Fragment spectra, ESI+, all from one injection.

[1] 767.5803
**++++ [> 50 %]** 357.2784 [C24H37O2+]
**+++ [15–50 %]** 81.0704 [C6H9+]; 161.1323 [C12H17+]; 135.1168 [C10H15+]; 358.2815
**++ [4–15 %]** 175.1481 [C13H19+]; 221.1534 [C14H21O2+]; 147.1164 [C11H15+]; 149.1325 [C11H17+]; 215.1796 [C16H23+]; 107.0861 [C8H11+]; 339.2682 [C24H35O+]; 247.1692 [C16H23O2+]; 121.1012 [C9H13+]; 275.2008 [C18H27O2+]; 181.1218 [C11H17O2+]; 95.0859 [C7H11+]; 189.1633 [C14H21+]; 109.1014 [C8H13+]; 133.1010 [C10H13+]; 195.1379 [C12H19O2+]; 201.1634 [C15H21+]; 93.0703 [C7H9+]; 243.2107 [C18H27+]; 163.1481 [C12H19+]; 321.2573 [C24H33+]; 203.1794 [C15H23+]; 159.1170 [C12H15+]; 105.0701 [C8H9+]; 119.0856 [C9H11+]
-> [M+H]+ of C48H78O7; a weak lead is CC(CCC(=O)OC1CCC2(C)C(CCC3C2CC(O)C2(C)C(C(C)CCC(=O)O)CCC32)C1)C1CCC2C3CCC4CC(O)CCC4(C)C3CC(O)C12C or something close to it. (p = 0.51). tR 5.1 min.

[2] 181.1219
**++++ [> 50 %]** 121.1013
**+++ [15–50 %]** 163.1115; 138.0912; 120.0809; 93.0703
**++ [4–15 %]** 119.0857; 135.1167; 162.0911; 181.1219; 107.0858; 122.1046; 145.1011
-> Neutral losses: H2O to 163.1115, C2H4O2 to 121.1013. Candidate ion formulas, none certain: C11H17O2+ 0.89. Under C11H17O2+: fragment formulas: 163.1115 C11H15O+, 145.1011 C11H13+, 135.1167 C10H15+, 121.1013 C9H13+, 119.0857 C9H11+, 107.0858 C8H11+, 93.0703 C7H9+. tR 5.1 min.

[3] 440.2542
**++++ [> 50 %]** 315.1699 [C18H23N2O3+]; 287.1750 [C17H23N2O2+]
**+++ [15–50 %]** 136.1120 [C9H14N+]; 194.0812 [C10H12NO3+]
**++ [4–15 %]** 152.0704 [C8H10NO2+]; 269.1631; 316.1726; 227.1541 [C15H19N2+]; 122.0964 [C8H12N+]; 288.1794
-> Tentative composition C25H34N3O4+. Another ion of the same compound would help confirm this. (p = 0.56). tR 5.1 min.

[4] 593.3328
**++++ [> 50 %]** 180.1018 [C10H14NO2+]
**+++ [15–50 %]** 136.1120 [C9H14N+]; 347.1603 [C18H23N2O5+]; 259.1807 [C16H23N2O+]; 299.1748 [C18H23N2O2+]
**++ [4–15 %]** 168.0656 [C8H10NO3+]; 301.1544 [C17H21N2O3+]; 124.0759 [C7H10NO+]; 300.1827; 140.0683
-> [M+H]+ of C33H44N4O6; best candidate, uncertain: Urobilinogen, CCC1=C(C)C(Cc2[nH]c(Cc3[nH]c(CC4NC(=O)C(C)=C4CC)c(C)c3CCC(=O)O)c(CCC(=O)O)c2C)NC1=O. Likely class: Tetrapyrroles and derivatives. (p = 0.61). tR 5.0 min.
Candidates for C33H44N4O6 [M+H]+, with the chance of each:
- Urobilinogen, CCC1=C(C)C(Cc2[nH]c(Cc3[nH]c(CC4NC(=O)C(C)=C4CC)c(C)c3CCC(=O)O)c(CCC(=O)O)c2C)NC1=O 0.61
- CCC1=C(C)C(Cc2[nH]c(Cc3[nH]c(CC4NC(=O)C(CC)=C4C)c(C)c3CCC(=O)O)c(CCC(=O)O)c2C)NC1=O 0.08
- none of these 0.31

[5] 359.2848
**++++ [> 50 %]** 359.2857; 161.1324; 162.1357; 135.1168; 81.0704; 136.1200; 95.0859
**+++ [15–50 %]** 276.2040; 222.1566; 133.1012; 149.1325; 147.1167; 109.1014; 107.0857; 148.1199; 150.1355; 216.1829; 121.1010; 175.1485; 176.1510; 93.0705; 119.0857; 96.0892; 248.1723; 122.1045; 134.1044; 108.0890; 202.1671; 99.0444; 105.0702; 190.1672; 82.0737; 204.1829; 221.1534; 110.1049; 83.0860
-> Low-mass fragments fit 149.1325 C11H17+, 147.1167 C11H15+, 135.1168 C10H15+, 133.1012 C10H13+, 121.1010 C9H13+, 119.0857 C9H11+, 109.1014 C8H13+, 107.0857 C8H11+, 105.0702 C8H9+, 99.0444 C5H7O2+, 95.0859 C7H11+, 93.0705 C7H9+, 83.0860 C6H11+, 81.0704 C6H9+. tR 5.0 min.

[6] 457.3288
**++++ [> 50 %]** 457.3305 [C29H45O4+ (precursor)]
**+++ [15–50 %]** 415.2759
**++ [4–15 %]** 109.1018 [C8H13+]; 107.0858 [C8H11+]; 81.0706 [C6H9+]; 439.3223 [C29H43O3+]; 149.0960 [C10H13O+]; 121.1014 [C9H13+]; 416.2816; 145.1019 [C11H13+]; 159.1170 [C12H15+]; 133.1015 [C10H13+]; 95.0858 [C7H11+]; 173.1343
**+ [≤ 4 %]** 439.2463; 253.1968; 135.1171 [C10H15+]; 148.0654; 165.0914 [C10H13O2+]; 123.1173 [C9H15+]; 83.0498 [C5H7O+]; 203.1948; 147.1168 [C11H15+]; 114.0701; 126.8433; 69.9454; 62.9859; 55.9055
-> Tentative composition C29H45O4+. A better scan would help confirm this. (p = 0.86). tR 5.2 min.

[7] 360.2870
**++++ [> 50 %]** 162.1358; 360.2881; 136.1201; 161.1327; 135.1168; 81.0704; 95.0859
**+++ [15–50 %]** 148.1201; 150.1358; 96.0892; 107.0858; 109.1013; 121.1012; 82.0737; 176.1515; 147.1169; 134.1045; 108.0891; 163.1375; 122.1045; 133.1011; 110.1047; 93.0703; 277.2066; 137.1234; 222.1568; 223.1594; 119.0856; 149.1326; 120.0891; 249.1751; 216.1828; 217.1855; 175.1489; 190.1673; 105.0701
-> Low-mass fragments fit 149.1326 C11H17+, 147.1169 C11H15+, 135.1168 C10H15+, 133.1011 C10H13+, 121.1012 C9H13+, 119.0856 C9H11+, 109.1013 C8H13+, 107.0858 C8H11+, 105.0701 C8H9+, 95.0859 C7H11+, 93.0703 C7H9+, 81.0704 C6H9+. tR 5.1 min.

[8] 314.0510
**++++ [> 50 %]** 314.0513 [C13H16NO4S2+ (precursor)]
**++ [4–15 %]** 193.0317 [C10H9O2S+]; 268.0456 [C12H14NO2S2+]; 119.0860 [C9H11+]; 222.0585 [C11H12NO2S+]; 190.0864 [C11H12NO2+]; 157.1011 [C12H13+]; 236.0920 [C12H14NO4+]; 204.1009; 240.0501; 177.0786 [C10H11NO2+•]; 133.1016 [C10H13+]
**+ [≤ 4 %]** 210.0579 [C10H12NO2S+]; 171.1163 [C13H15+]; 286.0574 [C12H16NO3S2+]; 281.0688; 264.9858; 152.0886; 235.0658 [C12H13NO2S+•]; 144.0121 [C5H6NO2S+]; 138.1764; 92.9436
-> Tentative composition C13H16NO4S2+. A better scan would help confirm this. (p = 0.69). tR 5.0 min.
Candidates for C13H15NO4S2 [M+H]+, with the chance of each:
- Rentiapril, O=C(O)C1CSC(c2ccccc2O)N1C(=O)CCS 0.18
- none of these 0.82

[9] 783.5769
**++++ [> 50 %]** 357.2786 [C24H37O2+]
**+++ [15–50 %]** 373.2728 [C24H37O3+]; 161.1327 [C12H17+]; 81.0705 [C6H9+]; 135.1170 [C10H15+]; 355.2628 [C24H35O2+]
**++ [4–15 %]** 147.1169 [C11H15+]; 149.1327 [C11H17+]; 374.2768; 221.1536 [C14H21O2+]; 358.2824; 105.0705 [C8H9+]; 391.2840 [C24H39O4+]; 159.1170 [C12H15+]; 107.0862 [C8H11+]; 235.1691 [C15H23O2+]; 189.1646 [C14H21+]; 195.1387 [C12H19O2+]; 109.1014 [C8H13+]; 356.2643
-> Tentative composition C48H79O8+. (p = 0.58). tR 5.2 min.
Candidates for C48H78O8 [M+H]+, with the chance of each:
- CC(CCC(=O)O)C1CCC2C3C(O)CC4CC(OC(=O)CCC(C)C5CCC6C7C(O)CC8CC(O)CCC8(C)C7CC(O)C56C)CCC4(C)C3CCC12C 0.08
- CC(CCC(=O)OC1CCC2(C)C(C1)CC(O)C1C2CC(O)C2(C)C(C(C)CCC(=O)O)CCC12)C1CCC2C3CCC4CC(O)CCC4(C)C3CC(O)C12C 0.03
- none of these 0.89

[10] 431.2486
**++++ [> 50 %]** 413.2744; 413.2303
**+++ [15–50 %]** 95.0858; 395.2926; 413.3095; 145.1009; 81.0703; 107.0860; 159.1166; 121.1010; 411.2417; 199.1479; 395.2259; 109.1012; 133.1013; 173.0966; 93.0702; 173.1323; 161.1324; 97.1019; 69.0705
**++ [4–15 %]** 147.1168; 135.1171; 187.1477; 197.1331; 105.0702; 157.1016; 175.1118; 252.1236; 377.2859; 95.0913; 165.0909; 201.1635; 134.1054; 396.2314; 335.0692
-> Low-mass fragments fit 173.1323 C13H17+, 161.1324 C12H17+, 159.1166 C12H15+, 157.1016 C12H13+, 147.1168 C11H15+, 145.1009 C11H13+, 135.1171 C10H15+, 133.1013 C10H13+, 121.1010 C9H13+, 109.1012 C8H13+, 107.0860 C8H11+, 105.0702 C8H9+, 97.1019 C7H13+, 95.0858 C7H11+, 93.0702 C7H9+, 81.0703 C6H9+, 69.0705 C5H9+. tR 5.1 min.

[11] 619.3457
**++++ [> 50 %]** 315.1675; 202.0837 [C10H13NNaO2+]
**+++ [15–50 %]** 148.0732 [C7H11NNaO+]; 327.1676
**++ [4–15 %]** 316.1707
-> [M+Na]+ of C33H48N4O6, probably Stercobilinogen, CCC1C(=O)NC(Cc2[nH]c(Cc3[nH]c(CC4NC(=O)C(C)C4CC)c(C)c3CCC(=O)O)c(CCC(=O)O)c2C)C1C. (p = 0.77). tR 5.1 min.
Candidates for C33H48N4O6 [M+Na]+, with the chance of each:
- Stercobilinogen, CCC1C(=O)NC(Cc2[nH]c(Cc3[nH]c(CC4NC(=O)C(C)C4CC)c(C)c3CCC(=O)O)c(CCC(=O)O)c2C)C1C 0.77
- none of these 0.23

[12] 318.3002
**++++ [> 50 %]** 318.2998 [C18H40NO3+ (precursor)]
**+++ [15–50 %]** 256.2635 [C16H34NO+]
**++ [4–15 %]** 180.1012; 88.0760 [C4H10NO+]; 93.8671; 284.9831
-> Likely formula C18H39NO3 ([M+H]+, ion C18H40NO3+). Likely class: Organonitrogen compounds. (p = 0.77). tR 5.1 min.

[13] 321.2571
**++++ [> 50 %]** 321.2580 [C24H33+ (precursor)]
**++ [4–15 %]** 159.1174 [C12H15+]; 211.1486 [C16H19+]; 179.1429; 265.1955 [C20H25+]; 173.1328 [C13H17+]; 81.0703 [C6H9+]; 135.1168 [C10H15+]; 95.0862 [C7H11+]; 251.1790 [C19H23+]; 199.1483 [C15H19+]; 105.0702 [C8H9+]; 107.0858 [C8H11+]; 145.1009 [C11H13+]
**+ [≤ 4 %]** 121.1016 [C9H13+]; 157.1013 [C12H13+]; 123.1172 [C9H15+]; 173.8997; 239.1811; 93.0704 [C7H9+]
-> Tentative composition C24H33+. (p = 0.87). tR 5.0 min.
Candidates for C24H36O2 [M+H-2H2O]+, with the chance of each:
- CC12CCC(O)CC1=CC(O)C1C2CCC2(C)C(C3=CCCC3)CCC12 0.30
- CC#CC(C)(O)C1CCC2C3CC=C4CC(O)CCC4(C)C3CCC21C 0.07
- CC12CCC(C3=CCCC3)CC1=CC(O)C1C2CCC2(C)C(O)CCC12 0.07
- C=CCC1(O)CC2C3CC=C4CC(O)CCC4(C)C3CCC2(C)C1=CC 0.04
- none of these 0.52

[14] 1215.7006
**++++ [> 50 %]** 315.1674; 202.0837
**+++ [15–50 %]** 327.1678
**++ [4–15 %]** 148.0732 [C7H11NNaO+]; 619.3472; 316.1711
-> Tentative composition C66H96N8NaO12+. Likely class: Tetrapyrroles and derivatives. (p = 0.88). tR 5.2 min.
Candidates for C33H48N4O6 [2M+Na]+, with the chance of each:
- Stercobilinogen, CCC1C(=O)NC(Cc2[nH]c(Cc3[nH]c(CC4NC(=O)C(C)C4CC)c(C)c3CCC(=O)O)c(CCC(=O)O)c2C)C1C 0.30
- none of these 0.70

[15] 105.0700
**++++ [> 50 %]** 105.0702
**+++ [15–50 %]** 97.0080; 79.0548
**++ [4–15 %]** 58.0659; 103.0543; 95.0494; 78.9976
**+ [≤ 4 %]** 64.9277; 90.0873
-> Composition C8H9+; not identified further. tR 5.1 min.

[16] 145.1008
**++++ [> 50 %]** 145.1011 [C11H13+ (precursor)]
**+++ [15–50 %]** 122.0194; 117.0701 [C9H9+]
**++ [4–15 %]** 129.0702 [C10H9+]; 105.0702 [C8H9+]; 130.0779 [C10H10+•]; 121.9662; 91.0546 [C7H7+]; 143.0857
**+ [≤ 4 %]** 84.9603; 97.0080; 103.0545 [C8H7+]
-> Composition C11H13+; not identified further. (p = 1.00). tR 5.3 min.
Candidates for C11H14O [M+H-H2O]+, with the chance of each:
- 4-methyl-1,2,3,4-tetrahydronaphthalen-1-ol, CC1CCC(O)c2ccccc21 0.04
- 1-methyl-3,4-dihydro-2H-naphthalen-1-ol, CC1(O)CCCc2ccccc21 0.04
- 2,2-dimethyl-1,3-dihydroinden-1-ol, CC1(C)Cc2ccccc2C1O 0.03
- none of these 0.89

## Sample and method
Sample origin: Rattus norvegicus
MS platform: Q Exactive
Study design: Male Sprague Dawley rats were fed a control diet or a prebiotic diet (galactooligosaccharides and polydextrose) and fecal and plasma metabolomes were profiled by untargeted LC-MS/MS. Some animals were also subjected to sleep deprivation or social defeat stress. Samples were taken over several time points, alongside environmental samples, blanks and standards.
Preparation in this study: Feces extracted in 50% methanol with bead homogenization, lyophilized, resuspended in 50% MeOH with sulfadimethoxine. Plasma extracted in 80% methanol. Vanquish UHPLC, Kinetex C18 column, Q Exactive, positive mode.
Sleep: sleep deprivation
Strain: Sprague Dawley
Time: time point 3
Method: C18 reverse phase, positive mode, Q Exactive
Treatment: control diet
Latitude and longitude as deposited: 42.06 N, 87.67 W
Material: feces
Extract: methanol-water methanol-water (1:1)
Study: ONR Primary - Stool and Plasma
